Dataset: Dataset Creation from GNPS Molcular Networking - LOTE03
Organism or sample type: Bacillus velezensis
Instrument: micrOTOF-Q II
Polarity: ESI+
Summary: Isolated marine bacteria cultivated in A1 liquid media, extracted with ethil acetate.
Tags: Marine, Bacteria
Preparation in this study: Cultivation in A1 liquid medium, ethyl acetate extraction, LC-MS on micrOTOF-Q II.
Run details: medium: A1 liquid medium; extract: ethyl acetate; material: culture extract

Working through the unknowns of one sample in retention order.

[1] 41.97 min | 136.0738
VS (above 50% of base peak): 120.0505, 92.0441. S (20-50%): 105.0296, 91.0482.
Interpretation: Ion formula probably C6H11NNaO+. Some main peaks are unassigned, so the spectrum may be mixed.

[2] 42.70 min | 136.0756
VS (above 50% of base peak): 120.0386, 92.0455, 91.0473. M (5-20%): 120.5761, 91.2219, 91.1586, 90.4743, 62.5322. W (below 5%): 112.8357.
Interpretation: Ion formula probably C8H10NO+. The call may need more than this one scan. Some main peaks are unassigned, so the spectrum may be mixed.

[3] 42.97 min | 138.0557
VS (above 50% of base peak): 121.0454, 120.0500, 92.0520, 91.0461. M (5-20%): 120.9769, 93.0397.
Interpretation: The ion is C7H8NO2+. Some main peaks are unassigned, so the spectrum may be mixed.

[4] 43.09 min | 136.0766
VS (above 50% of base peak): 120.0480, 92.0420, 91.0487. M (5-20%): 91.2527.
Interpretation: Ion formula probably C8H10NO+. Some main peaks are unassigned, so the spectrum may be mixed.

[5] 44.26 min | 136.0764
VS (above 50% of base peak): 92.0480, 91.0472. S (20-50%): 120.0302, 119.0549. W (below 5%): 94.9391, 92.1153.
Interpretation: Ion formula probably C8H10NO+. Some main peaks are unassigned, so the spectrum may be mixed.
